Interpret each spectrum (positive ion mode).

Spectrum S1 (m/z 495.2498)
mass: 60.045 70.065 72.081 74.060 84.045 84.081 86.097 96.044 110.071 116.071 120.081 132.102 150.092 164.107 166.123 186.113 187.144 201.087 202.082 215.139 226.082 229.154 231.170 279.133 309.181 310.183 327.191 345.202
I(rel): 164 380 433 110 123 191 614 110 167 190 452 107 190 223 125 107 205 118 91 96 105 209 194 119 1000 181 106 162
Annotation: Fragments with one fitting formula: 150.092 C9H12NO+, 116.071 C5H10NO2+, 86.097 C5H12N+, 84.081 C5H10N+, 84.045 C4H6NO+, 74.060 C3H8NO+, 72.081 C4H10N+, 70.065 C4H8N+, 60.045 C2H6NO+. Ranked ion formulas (unconfirmed): C28H35N2O6+, score 0.09. Elutes at 1.3 min.

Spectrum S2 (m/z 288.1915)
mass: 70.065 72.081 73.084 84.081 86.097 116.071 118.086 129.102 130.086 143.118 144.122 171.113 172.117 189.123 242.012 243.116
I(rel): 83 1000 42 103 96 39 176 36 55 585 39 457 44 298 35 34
label: [C4H8N+] [C4H10N+] - [C5H10N+] [C5H12N+] - [C5H12NO2+] - [C6H12NO2+] [C7H15N2O+] - [C8H15N2O2+] - [C8H17N2O3+ loss of C5H9NO] - -
Annotation: Tentatively Val-Ala-Val, CC(NC(=O)C(N)C(C)C)C(=O)NC(C(=O)O)C(C)C or a related isomer (C13H25N3O4, [M+H]+). Class: Polypeptides. Confidence 0.52. Elutes at 1.3 min.
Possible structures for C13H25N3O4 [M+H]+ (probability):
Val-Ala-Val, CC(NC(=O)C(N)C(C)C)C(=O)NC(C(=O)O)C(C)C (0.52)
not listed (0.48)

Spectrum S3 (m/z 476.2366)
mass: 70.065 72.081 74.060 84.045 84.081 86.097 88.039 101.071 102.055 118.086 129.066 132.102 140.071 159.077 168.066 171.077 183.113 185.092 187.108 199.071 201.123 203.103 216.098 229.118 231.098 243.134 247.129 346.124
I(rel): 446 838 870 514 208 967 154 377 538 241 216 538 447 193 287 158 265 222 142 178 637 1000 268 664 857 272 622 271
label: [C4H8N+] [C4H10N+] [C3H8NO+] [C4H6NO+] [C5H10N+] [C5H12N+] [C3H6NO2+] [C4H9N2O+] [C4H8NO2+] [C5H12NO2+] [C5H9N2O2+] [C6H14NO2+] [C7H10NO2+] [C6H11N2O3+] [C8H10NO3+] [C7H11N2O3+] [C9H15N2O2+] [C8H13N2O3+] [C8H15N2O3+] [C8H11N2O4+] [C9H17N2O3+] [C8H15N2O4+] [C8H14N3O4+] [C10H17N2O4+] [C9H15N2O5+] [C11H19N2O4+] [C10H19N2O5+] [C13H20N3O8+]
Annotation: Ion formula probably C19H34N5O9+. Confidence 0.53. Elutes at 1.4 min.

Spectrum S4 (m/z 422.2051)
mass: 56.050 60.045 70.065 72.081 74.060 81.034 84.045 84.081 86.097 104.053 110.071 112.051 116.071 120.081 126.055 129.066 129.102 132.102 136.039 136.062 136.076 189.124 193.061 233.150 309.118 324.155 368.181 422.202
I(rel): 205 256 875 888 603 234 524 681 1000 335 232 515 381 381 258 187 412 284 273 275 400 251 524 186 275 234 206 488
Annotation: Fragments with one fitting formula: 129.066 C5H9N2O2+, 116.071 C5H10NO2+, 86.097 C5H12N+, 84.081 C5H10N+, 84.045 C4H6NO+, 74.060 C3H8NO+, 72.081 C4H10N+, 70.065 C4H8N+, 60.045 C2H6NO+, 56.050 C3H6N+. Elutes at 1.4 min.

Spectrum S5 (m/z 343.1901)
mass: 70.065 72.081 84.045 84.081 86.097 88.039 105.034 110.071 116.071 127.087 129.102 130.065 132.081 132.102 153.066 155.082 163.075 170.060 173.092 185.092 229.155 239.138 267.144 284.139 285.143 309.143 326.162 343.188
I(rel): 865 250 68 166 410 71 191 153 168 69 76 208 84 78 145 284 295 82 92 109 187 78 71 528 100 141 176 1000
label: [C4H8N+] [C4H10N+] [C4H6NO+] [C5H10N+] [C5H12N+] [C3H6NO2+] [C7H5O+] [C5H8N3+] [C5H10NO2+] [C6H11N2O+] [C6H13N2O+] [C9H8N+] [C9H10N+] [C6H14NO2+] [C7H9N2O2+] [C7H11N2O2+] [C10H11O2+] [C11H8NO+] - [C6H11N5O2+•] - - - [C16H18N3O2+ loss of CH5N3] - - [C17H20N5O2+ loss of NH3] [precursor]
Annotation: Ion C17H23N6O2+, likely [M+H]+ of C17H22N6O2; structure open. This scan alone may not settle the call. Confidence 0.78. Elutes at 1.3 min.
Possible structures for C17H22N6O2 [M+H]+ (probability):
NC(N)=NCCCC1NC(=O)C(Cc2c[nH]c3ccccc23)NC1=O (0.36)
not listed (0.64)

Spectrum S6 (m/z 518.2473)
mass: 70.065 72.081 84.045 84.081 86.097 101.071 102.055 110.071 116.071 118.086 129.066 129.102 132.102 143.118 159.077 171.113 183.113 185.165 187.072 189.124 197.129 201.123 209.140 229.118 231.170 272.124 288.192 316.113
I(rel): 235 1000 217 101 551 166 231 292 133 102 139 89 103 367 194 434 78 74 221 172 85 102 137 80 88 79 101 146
label: [C4H8N+] [C4H10N+] [C4H6NO+] [C5H10N+] [C5H12N+] [C4H9N2O+] [C4H8NO2+] [C5H8N3+] [C5H10NO2+] [C5H12NO2+] [C5H9N2O2+] [C6H13N2O+] [C6H14NO2+] [C7H15N2O+] [C6H11N2O3+] [C8H15N2O2+] [C9H15N2O2+] [C10H21N2O+] [C7H11N2O4+] [C8H17N2O3+] [C10H17N2O2+] [C9H17N2O3+] [C10H17N4O+] [C10H17N2O4+] [C11H23N2O3+] [C11H18N3O5+] [C13H26N3O4+] [C12H18N3O7+]
Annotation: Ion C21H36N5O10+, likely [M+H]+ of C21H35N5O10; structure open. This scan alone may not settle the call. Confidence 0.86. Elutes at 1.3 min.

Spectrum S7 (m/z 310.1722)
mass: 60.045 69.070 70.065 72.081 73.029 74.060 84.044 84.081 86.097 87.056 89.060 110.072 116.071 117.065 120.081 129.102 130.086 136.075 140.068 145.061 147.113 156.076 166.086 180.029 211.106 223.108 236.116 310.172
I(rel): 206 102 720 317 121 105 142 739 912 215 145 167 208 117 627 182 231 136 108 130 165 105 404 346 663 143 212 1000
label: [C2H6NO+] [C5H9+] [C4H8N+] [C4H10N+] [C3H5O2+] [C3H8NO+] [C4H6NO+] [C5H10N+] [C5H12N+] [C3H7N2O+] [C4H9O2+] [C5H8N3+] [C5H10NO2+] [C4H9N2O2+] - [C6H13N2O+] [C6H12NO2+] [C8H10NO+] [C5H11NNaO2+] [C5H9N2O3+] [C6H15N2O2+] [C6H10N3O2+] [C9H12NO2+] - [C8H16N2NaO3+ loss of C5H9NO] [C11H15N2O3+ loss of C2H10NNaO] - [precursor]
Annotation: Ion formula probably C13H25N3NaO4+. This scan alone may not settle the call. Confidence 0.70. Elutes at 1.3 min.

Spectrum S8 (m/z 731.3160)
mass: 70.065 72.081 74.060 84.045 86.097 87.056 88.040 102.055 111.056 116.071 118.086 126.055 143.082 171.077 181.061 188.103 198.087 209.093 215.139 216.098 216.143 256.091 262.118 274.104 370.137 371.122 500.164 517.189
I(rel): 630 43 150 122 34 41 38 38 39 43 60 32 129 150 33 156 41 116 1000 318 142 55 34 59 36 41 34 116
label: [C4H8N+] [C4H10N+] [C3H8NO+] [C4H6NO+] - [C3H7N2O+] - - - [C5H10NO2+] [C5H12NO2+] - [C6H11N2O2+] [C7H11N2O3+] - [C7H14N3O3+] [C8H12N3O3+] [C10H13N2O3+] [C10H19N2O3+] [C8H14N3O4+] - - - - - - - -
Annotation: Ion C29H47N8O14+, likely [M+H]+ of C29H46N8O14; structure open. Confidence 0.77. Elutes at 1.3 min.

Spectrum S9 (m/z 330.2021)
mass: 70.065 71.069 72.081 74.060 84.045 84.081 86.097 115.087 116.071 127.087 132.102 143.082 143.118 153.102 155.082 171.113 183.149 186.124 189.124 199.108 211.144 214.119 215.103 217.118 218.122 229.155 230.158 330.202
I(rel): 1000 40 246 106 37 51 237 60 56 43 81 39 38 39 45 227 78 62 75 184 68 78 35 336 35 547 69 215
label: [C4H8N+] - [C4H10N+] [C3H8NO+] - [C5H10N+] [C5H12N+] [C5H11N2O+] [C5H10NO2+] [C6H11N2O+] [C6H14NO2+] - - - [C7H11N2O2+] [C8H15N2O2+] [C10H19N2O+] [C8H16N3O2+] [C8H17N2O3+] [C9H15N2O3+] [C11H19N2O2+] [C9H16N3O3+] - [C9H17N2O4+] - [C11H21N2O3+] - [precursor]
Annotation: Ion C15H28N3O5+, likely [M+H]+ of C15H27N3O5; structure open. Confidence 0.83. Elutes at 1.3 min.

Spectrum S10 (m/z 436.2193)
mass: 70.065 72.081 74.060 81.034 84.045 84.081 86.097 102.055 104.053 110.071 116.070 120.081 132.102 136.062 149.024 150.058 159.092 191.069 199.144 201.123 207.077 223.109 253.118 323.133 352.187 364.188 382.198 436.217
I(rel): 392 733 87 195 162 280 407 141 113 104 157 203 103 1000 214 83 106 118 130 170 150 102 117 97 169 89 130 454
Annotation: Fragments with one fitting formula: 159.092 C10H11N2+, 116.070 C5H10NO2+, 102.055 C4H8NO2+, 86.097 C5H12N+, 84.081 C5H10N+, 84.045 C4H6NO+, 74.060 C3H8NO+, 72.081 C4H10N+, 70.065 C4H8N+. Elutes at 1.3 min.

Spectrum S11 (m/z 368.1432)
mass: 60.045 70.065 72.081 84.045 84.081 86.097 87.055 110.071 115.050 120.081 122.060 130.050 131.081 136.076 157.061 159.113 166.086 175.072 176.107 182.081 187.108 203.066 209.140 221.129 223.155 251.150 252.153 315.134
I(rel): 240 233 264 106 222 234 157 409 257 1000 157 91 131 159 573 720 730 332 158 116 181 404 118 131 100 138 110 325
label: [C2H6NO+] [C4H8N+] [C4H10N+] [C4H6NO+] [C5H10N+] [C5H12N+] [C3H7N2O+] [C5H8N3+] [C4H7N2O2+] - [C7H8NO+] [C5H8NO3+] [C5H11N2O2+] [C8H10NO+] [C6H9N2O3+] [C7H15N2O2+] [C9H12NO2+] [C6H11N2O4+] [C11H14NO+] [C9H12NO3+] [C8H15N2O3+] [C7H11N2O5+] [C12H19NO2+•] [C12H17N2O2+] - - - [C14H21NO7+•]
Annotation: Tentatively Ser-Asp-Phe, NC(CO)C(=O)NC(CC(=O)O)C(=O)NC(Cc1ccccc1)C(=O)O or a related isomer (C16H21N3O7, [M+H]+). Class: Polypeptides. Confidence 0.52. Elutes at 1.3 min.
Possible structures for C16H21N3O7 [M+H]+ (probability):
Ser-Asp-Phe, NC(CO)C(=O)NC(CC(=O)O)C(=O)NC(Cc1ccccc1)C(=O)O (0.35)
not listed (0.65)

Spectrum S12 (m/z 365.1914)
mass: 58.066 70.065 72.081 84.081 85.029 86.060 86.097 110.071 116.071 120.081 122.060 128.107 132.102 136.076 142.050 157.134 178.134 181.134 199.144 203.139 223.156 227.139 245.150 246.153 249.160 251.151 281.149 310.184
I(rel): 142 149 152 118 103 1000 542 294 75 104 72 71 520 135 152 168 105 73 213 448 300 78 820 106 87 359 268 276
label: [C3H8N+] [C4H8N+] [C4H10N+] [C5H10N+] [C4H5O2+] [C4H8NO+] [C5H12N+] - [C5H10NO2+] - [C7H8NO+] [C7H14NO+] [C6H14NO2+] [C8H10NO+] [C6H8NO3+] [C8H17N2O+] - [C10H17N2O+] [C10H19N2O2+] [C9H19N2O3+] [C13H21NO2+•] [C11H19N2O3+] [C11H21N2O4+] - [C14H21N2O2+] [C14H21NO3+•] [C14H21N2O4+ loss of CH8O4] -
Annotation: Ion formula probably C15H29N2O8+. The call may need more than this one scan. Confidence 0.67. Elutes at 1.3 min.

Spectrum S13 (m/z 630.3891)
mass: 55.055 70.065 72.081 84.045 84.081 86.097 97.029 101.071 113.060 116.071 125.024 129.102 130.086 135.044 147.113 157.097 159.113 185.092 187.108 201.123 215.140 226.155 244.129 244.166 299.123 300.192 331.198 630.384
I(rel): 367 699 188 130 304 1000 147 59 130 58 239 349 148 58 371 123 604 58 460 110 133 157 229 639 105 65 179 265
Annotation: Fragments with one fitting formula: 116.071 C5H10NO2+, 101.071 C4H9N2O+, 86.097 C5H12N+, 84.081 C5H10N+, 84.045 C4H6NO+, 72.081 C4H10N+, 70.065 C4H8N+, 55.055 C4H7+. Elutes at 1.3 min.

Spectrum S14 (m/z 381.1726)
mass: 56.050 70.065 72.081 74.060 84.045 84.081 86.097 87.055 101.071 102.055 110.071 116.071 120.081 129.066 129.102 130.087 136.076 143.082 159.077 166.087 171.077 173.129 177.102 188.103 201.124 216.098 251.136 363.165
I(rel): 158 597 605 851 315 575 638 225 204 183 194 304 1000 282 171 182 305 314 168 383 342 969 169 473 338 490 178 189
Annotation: Fragments with one fitting formula: 130.087 C6H12NO2+, 129.066 C5H9N2O2+, 116.071 C5H10NO2+, 102.055 C4H8NO2+, 101.071 C4H9N2O+, 87.055 C3H7N2O+, 86.097 C5H12N+, 84.081 C5H10N+, 84.045 C4H6NO+, 74.060 C3H8NO+, 72.081 C4H10N+, 70.065 C4H8N+, 56.050 C3H6N+. Elutes at 1.3 min.

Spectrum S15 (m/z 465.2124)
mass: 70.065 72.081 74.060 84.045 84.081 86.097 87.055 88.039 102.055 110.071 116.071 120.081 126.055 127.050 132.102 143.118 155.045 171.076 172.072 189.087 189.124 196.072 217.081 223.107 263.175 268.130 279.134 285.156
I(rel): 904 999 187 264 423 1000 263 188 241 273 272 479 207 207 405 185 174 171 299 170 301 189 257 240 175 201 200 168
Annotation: Fragments with one fitting formula: 171.076 C7H11N2O3+, 155.045 C6H7N2O3+, 127.050 C5H7N2O2+, 116.071 C5H10NO2+, 102.055 C4H8NO2+, 88.039 C3H6NO2+, 87.055 C3H7N2O+, 86.097 C5H12N+, 84.081 C5H10N+, 84.045 C4H6NO+, 74.060 C3H8NO+, 72.081 C4H10N+, 70.065 C4H8N+. Ranked ion formulas (unconfirmed): C25H29N4O5+, score 0.09. Elutes at 1.3 min.

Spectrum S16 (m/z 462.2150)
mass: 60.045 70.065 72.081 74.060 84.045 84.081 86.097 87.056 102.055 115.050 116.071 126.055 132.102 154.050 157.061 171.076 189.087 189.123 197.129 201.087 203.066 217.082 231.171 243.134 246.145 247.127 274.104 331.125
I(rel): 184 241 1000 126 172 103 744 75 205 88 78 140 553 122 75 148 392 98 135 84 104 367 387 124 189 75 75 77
label: [C2H6NO+] [C4H8N+] [C4H10N+] [C3H8NO+] [C4H6NO+] [C5H10N+] [C5H12N+] - [C4H8NO2+] - [C5H10NO2+] [C6H8NO2+] [C6H14NO2+] [C7H8NO3+] - - - - - - - - - - - - - -
Annotation: Ion formula probably C24H32NO8+. The call may need more than this one scan. Confidence 0.55. Elutes at 1.3 min.

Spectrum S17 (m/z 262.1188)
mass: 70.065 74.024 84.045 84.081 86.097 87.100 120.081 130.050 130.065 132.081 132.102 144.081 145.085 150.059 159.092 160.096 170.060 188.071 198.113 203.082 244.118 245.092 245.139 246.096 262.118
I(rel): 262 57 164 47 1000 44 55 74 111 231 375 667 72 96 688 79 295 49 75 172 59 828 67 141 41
label: [C4H8N+] [C2H4NO2+] [C4H6NO+] [C5H10N+] [C5H12N+] - - [C5H8NO3+] [C9H8N+] [C9H10N+] - [C10H10N+] - - [C10H11N2+] - [C11H8NO+ loss of C2H8N2O2] [C11H10NO2+ loss of C2H6N2O] - [C11H11N2O2+ loss of C2H5NO] - [C13H13N2O3+ loss of NH3] - - [precursor]
Annotation: Likely Trp-gly, NC(Cc1c[nH]c2ccccc12)C(=O)NCC(=O)O or a close isomer (C13H15N3O3, [M+H]+). Class: Carboxylic acids and derivatives. Confidence 0.78. Elutes at 1.3 min.
Possible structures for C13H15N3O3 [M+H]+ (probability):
Trp-gly, NC(Cc1c[nH]c2ccccc12)C(=O)NCC(=O)O (0.78)
not listed (0.22)

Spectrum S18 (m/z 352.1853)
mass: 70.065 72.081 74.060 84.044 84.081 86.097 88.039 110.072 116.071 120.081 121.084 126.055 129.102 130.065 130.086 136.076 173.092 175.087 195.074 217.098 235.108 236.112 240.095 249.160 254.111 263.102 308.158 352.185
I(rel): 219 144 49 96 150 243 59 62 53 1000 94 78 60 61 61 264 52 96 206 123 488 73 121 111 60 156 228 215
label: [C4H8N+] [C4H10N+] [C3H8NO+] [C4H6NO+] [C5H10N+] [C5H12N+] [C3H6NO2+] [C5H8N3+] [C5H10NO2+] - - [C6H8NO2+] [C6H13N2O+] [C9H8N+] [C6H12NO2+] [C8H10NO+] [C7H13N2O3+] [C10H11N2O+] - [C12H13N2O2+] [C12H15N2O3+] - - [C14H21N2O2+] - [C13H15N2O4+ loss of C4H11NO] - [precursor]
Annotation: Tentatively Ser-Val-Phe, CC(C)C(NC(=O)C(N)CO)C(=O)NC(Cc1ccccc1)C(=O)O or a related isomer (C17H25N3O5, [M+H]+). Confidence 0.51. Elutes at 1.3 min.

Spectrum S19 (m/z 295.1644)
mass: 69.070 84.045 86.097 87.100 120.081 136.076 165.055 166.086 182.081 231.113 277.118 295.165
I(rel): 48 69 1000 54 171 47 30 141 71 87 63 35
label: [C5H9+] [C4H6NO+] [C5H12N+] - - [C8H10NO+] - [C9H12NO2+] [C9H12NO3+] [C13H15N2O2+ loss of C2H8O2] - [precursor]
Annotation: Tentatively H-Leu-Tyr-OH, CC(C)CC(N)C(=O)NC(Cc1ccc(O)cc1)C(=O)O or a related isomer (C15H22N2O4, [M+H]+). Class: Carboxylic acids and derivatives. Confidence 0.56. Elutes at 1.3 min.
Possible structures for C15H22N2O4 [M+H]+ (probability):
H-Leu-Tyr-OH, CC(C)CC(N)C(=O)NC(Cc1ccc(O)cc1)C(=O)O (0.56)
Ile-Tyr, CCC(C)C(N)C(=O)NC(Cc1ccc(O)cc1)C(=O)O (0.11)
not listed (0.33)

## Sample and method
Source: Mus musculus
Acquired on: Q Exactive
Preparation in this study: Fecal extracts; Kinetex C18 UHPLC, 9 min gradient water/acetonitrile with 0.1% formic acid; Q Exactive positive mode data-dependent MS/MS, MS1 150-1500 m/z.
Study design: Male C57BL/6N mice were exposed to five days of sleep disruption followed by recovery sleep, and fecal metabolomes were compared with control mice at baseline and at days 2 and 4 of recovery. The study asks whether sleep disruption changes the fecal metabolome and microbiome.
Method: C18 UHPLC, Q Exactive, positive mode
Strain: C57BL/6N
Material: feces
Data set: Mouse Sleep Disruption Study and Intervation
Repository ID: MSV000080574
